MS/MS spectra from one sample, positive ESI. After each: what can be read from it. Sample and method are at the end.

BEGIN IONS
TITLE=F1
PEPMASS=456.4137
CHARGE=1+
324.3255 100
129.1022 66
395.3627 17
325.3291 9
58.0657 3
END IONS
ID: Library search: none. Tentative formulas, best first: C26H54N3O3+, score 0.35. Fragments with one fitting formula: 129.1022 C6H13N2O+. tR 46 s.

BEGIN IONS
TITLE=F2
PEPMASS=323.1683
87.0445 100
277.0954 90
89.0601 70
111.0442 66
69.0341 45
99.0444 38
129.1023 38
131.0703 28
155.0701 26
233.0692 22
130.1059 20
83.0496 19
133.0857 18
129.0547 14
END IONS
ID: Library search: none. No confident formula. Fragments with one fitting formula: 133.0857 C6H13O3+, 131.0703 C6H11O3+, 129.1023 C6H13N2O+, 129.0547 C6H9O3+, 111.0442 C6H7O2+, 99.0444 C5H7O2+, 89.0601 C4H9O2+, 87.0445 C4H7O2+, 83.0496 C5H7O+, 69.0341 C4H5O+. Possible markers: 133.0857 (polyethylene glycol unit), 89.0601 (polyethylene glycol unit). tR 309 s.

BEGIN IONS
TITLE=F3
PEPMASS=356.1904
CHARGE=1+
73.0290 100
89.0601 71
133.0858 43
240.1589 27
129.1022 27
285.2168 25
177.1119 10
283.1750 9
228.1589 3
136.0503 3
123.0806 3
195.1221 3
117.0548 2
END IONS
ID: Ion formula probably C14H30NO9+. Confidence 0.74. tR 449 s.
Annotated peaks: 73.0290 = C3H5O2+ | 89.0601 = C4H9O2+ | 133.0858 = C6H13O3+ | 177.1119 = C8H17O4+ | 240.1589 = C13H22NO3+ | 283.1750 = C12H27O7+ (C2H3NO2 lost)

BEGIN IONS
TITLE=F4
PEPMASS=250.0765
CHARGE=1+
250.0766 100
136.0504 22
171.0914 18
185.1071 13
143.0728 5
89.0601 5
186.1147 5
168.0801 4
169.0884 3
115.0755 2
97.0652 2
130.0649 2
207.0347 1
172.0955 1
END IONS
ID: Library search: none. No confident formula. Fragments with one fitting formula: 171.0914 C11H11N2+, 115.0755 C6H11O2+, 97.0652 C6H9O+, 89.0601 C4H9O2+. Possible markers: 89.0601 (polyethylene glycol unit). tR 615 s.

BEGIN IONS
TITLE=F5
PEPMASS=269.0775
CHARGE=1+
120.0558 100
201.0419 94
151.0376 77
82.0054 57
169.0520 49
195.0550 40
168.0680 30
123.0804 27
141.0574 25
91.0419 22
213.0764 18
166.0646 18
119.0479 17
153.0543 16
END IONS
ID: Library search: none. No confident formula. Fragments with one fitting formula: 123.0804 C8H11O+, 120.0558 C6H6N3+. tR 693 s.

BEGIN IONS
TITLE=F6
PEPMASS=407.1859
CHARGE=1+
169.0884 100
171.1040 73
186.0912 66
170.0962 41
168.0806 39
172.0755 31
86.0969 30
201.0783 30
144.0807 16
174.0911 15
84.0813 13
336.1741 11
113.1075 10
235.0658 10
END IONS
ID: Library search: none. No confident formula. Fragments with one fitting formula: 170.0962 C12H12N+, 144.0807 C10H10N+, 113.1075 C6H13N2+, 86.0969 C5H12N+, 84.0813 C5H10N+. tR 702 s.

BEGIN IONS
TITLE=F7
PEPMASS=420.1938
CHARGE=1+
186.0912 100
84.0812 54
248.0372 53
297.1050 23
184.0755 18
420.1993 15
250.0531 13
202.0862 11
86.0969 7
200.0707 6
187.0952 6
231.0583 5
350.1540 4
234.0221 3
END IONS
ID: Likely formula C21H29N3O4S ([M+H]+, ion C21H30N3O4S+). Confidence 0.83. tR 944 s.
Annotated peaks: 84.0812 = C5H10N+ | 86.0969 = C5H12N+ | 186.0912 = C12H12NO+ | 202.0862 = C12H12NO2+ | 231.0583 = C12H11N2OS+ | 248.0372 = C12H10NO3S+ | 250.0531 = C12H12NO3S+ | 350.1540 = C17H24N3O3S+ (C4H6O lost) | 420.1993 = C21H30N3O4S+ precursor

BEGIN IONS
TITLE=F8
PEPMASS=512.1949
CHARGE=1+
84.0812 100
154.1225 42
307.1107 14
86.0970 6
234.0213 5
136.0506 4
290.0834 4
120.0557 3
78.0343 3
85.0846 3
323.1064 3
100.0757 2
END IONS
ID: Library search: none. No confident formula. Fragments with one fitting formula: 154.1225 C9H16NO+, 86.0970 C5H12N+, 84.0812 C5H10N+. Possible markers: 84.0812 (lysine or pipecolate immonium). tR 944 s.

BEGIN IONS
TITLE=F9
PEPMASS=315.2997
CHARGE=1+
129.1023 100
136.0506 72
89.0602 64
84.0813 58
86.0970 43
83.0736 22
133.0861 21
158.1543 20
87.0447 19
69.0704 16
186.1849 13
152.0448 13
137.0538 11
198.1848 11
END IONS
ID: Ion formula probably C18H39N2O2+. This ion alone may not settle the call. Confidence 0.84. tR 947 s.
Annotated peaks: 69.0704 = C5H9+ | 84.0813 = C5H10N+ | 86.0970 = C5H12N+ | 87.0447 = C4H7O2+ | 129.1023 = C6H13N2O+ | 158.1543 = C9H20NO+ | 186.1849 = C11H24NO+ | 198.1848 = C12H24NO+

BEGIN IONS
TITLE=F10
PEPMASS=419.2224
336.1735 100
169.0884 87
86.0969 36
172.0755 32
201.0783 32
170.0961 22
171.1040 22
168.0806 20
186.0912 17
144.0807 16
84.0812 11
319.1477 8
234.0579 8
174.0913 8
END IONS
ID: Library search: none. No confident formula. Fragments with one fitting formula: 144.0807 C10H10N+, 86.0969 C5H12N+, 84.0812 C5H10N+. tR 1035 s.

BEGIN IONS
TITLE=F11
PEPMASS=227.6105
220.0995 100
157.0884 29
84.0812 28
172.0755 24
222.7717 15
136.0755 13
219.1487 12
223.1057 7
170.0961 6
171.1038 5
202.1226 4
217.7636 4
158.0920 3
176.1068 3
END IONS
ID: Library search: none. No confident formula. tR 1203 s.

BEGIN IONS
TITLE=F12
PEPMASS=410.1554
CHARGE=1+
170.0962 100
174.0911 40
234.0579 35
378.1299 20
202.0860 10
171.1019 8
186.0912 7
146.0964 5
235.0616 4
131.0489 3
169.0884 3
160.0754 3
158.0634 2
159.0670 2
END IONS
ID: Likely formula C19H27N3O3S2 ([M+H]+, ion C19H28N3O3S2+). Confidence 0.76. tR 1243 s.
Annotated peaks: 146.0964 = C10H12N+ | 170.0962 = C12H12N+ | 174.0911 = C11H12NO+ | 186.0912 = C12H12NO+ | 202.0860 = C12H12NO2+ | 234.0579 = C12H12NO2S+ | 378.1299 = C18H24N3O2S2+ (CH4O lost)
Candidates for C19H27N3O3S2 [M+H]+, with the chance of each: CN(C)c1cccc2c(S(=O)(=O)NCCCCNC(=O)CCS)cccc12, p=0.18 | CN(C)c1cccc2c(S(=O)(=O)NCCCCCNC(=O)CS)cccc12 (in silico), p=0.08 | none of these, p=0.74

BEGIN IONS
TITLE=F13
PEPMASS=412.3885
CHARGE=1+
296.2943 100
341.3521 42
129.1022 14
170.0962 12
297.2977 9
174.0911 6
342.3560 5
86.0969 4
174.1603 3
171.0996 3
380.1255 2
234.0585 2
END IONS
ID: Ion formula probably C24H50N3O2+. Confidence 0.88. tR 1248 s.
Annotated peaks: 129.1022 = C6H13N2O+ | 296.2943 = C19H38NO+ | 341.3521 = C21H45N2O+ (C3H5NO lost)

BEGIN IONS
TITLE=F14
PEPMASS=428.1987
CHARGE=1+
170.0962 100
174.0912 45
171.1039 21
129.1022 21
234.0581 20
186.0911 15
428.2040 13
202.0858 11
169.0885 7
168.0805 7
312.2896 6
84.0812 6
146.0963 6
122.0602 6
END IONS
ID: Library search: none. Tentative formulas, best first: C23H30N3O3S+, score 0.76. If right, neutral C23H29N3O3S, [M+H]+. If C23H30N3O3S+: main product ions: 234.0581 C12H12NO2S+, 202.0858 C12H12NO2+, 186.0911 C12H12NO+, 174.0912 C11H12NO+, 170.0962 C12H12N+, 146.0963 C10H12N+, 129.1022 C6H13N2O+, 122.0602 C7H8NO+, 84.0812 C5H10N+. tR 1263 s.

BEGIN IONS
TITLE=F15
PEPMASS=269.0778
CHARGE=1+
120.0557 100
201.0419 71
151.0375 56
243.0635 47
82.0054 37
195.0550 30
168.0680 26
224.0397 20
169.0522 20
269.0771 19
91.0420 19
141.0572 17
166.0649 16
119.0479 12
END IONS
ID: Reads as calcium adduct ion (CaC8H18N2O4Na+). Confidence 0.54. tR 1267 s.

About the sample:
Source given for the study: environmental samples
Sample metadata: method: carboxylic derivatization
Data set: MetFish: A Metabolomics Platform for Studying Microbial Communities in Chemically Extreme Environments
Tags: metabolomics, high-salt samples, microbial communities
